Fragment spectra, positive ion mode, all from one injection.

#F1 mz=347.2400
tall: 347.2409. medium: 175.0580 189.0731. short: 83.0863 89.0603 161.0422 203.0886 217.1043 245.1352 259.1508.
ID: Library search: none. No confident formula. Fragments with one fitting formula: 89.0603 C4H9O2+, 83.0863 C6H11+. Commonly read as 89.0603 (polyethylene glycol unit), though other structures fit. Eluted at 11.3 min.

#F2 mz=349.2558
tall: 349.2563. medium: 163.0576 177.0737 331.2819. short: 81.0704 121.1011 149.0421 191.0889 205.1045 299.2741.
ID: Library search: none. No confident formula. Fragments with one fitting formula: 121.1011 C9H13+, 81.0704 C6H9+. Eluted at 11.4 min.

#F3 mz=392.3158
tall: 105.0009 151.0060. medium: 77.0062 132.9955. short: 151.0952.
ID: Best ion formula, uncertain: C24H42NO3+. Some main peaks are unassigned, so the spectrum may be mixed. Eluted at 11.5 min.

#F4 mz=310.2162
tall: 310.2169 [C21H28NO+ (precursor)]. medium: 254.1547 [C17H20NO+ (C4H8 lost)]. short: 91.0549 [C7H7+] 121.1014 [C9H13+ (C12H15NO lost)] 239.1310 [C16H17NO+•] 242.1539 [C16H20NO+ (C5H8 lost)] 253.1458 [C17H19NO+•] 282.2204 303.3720.
ID: Best ion formula, uncertain: C21H28NO+. Eluted at 11.6 min.
Possible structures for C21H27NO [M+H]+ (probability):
  0.27 Pseudopteroxazole, CC(C)=CC1CC(C)C2CCC(C)c3c2c1c(C)c1ncoc31
  0.03 CC(C)=CC1CC(C)C2CCC(C)c3c2c1c(C)c1ocnc31
  0.70 something else

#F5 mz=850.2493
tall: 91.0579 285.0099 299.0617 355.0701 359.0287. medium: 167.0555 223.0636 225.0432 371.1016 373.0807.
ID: Reads as siloxane background ion. Eluted at 11.6 min.

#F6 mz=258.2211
tall: 148.1121 [C10H14N+ (C8H14 lost)]. medium: 106.0656 [C7H8N+ (C11H20 lost)] 258.2215 [C18H28N+ (precursor)].
ID: Ion C18H28N+, likely [M+H]+ of C18H27N; structure open. Eluted at 11.7 min.

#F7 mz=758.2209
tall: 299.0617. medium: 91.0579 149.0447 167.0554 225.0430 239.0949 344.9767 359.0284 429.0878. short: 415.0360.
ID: Reads as siloxane background ion. Eluted at 11.8 min.

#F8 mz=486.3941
tall: 486.3944 [C31H52NO3+ (precursor)]. medium: 186.1274 [C13H16N+] 226.1227 [C15H16NO+] 398.3052 [C26H40NO2+ (C5H12O lost)] 412.3211 [C27H42NO2+ (C4H10O lost)]. short: 124.0396 [C6H6NO2+] 276.9449 300.1958 [C19H26NO2+ (C12H26O lost)] 407.0108.
ID: Best ion formula, uncertain: C31H52NO3+. Eluted at 11.8 min.

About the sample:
Source given for the study: environmental samples
Instrument: Q Exactive
Study design: Marine dissolved organic matter from surface seawater at a pier was analysed by two-dimensional LC-MS/MS. Fractions from the first-dimension separation and pooled samples were measured, with blanks for background.
Material: seawater dissolved organic matter
Setting: surface seawater, pier
Method: acidic mobile phase
Title: 2D-DOM I
Keywords: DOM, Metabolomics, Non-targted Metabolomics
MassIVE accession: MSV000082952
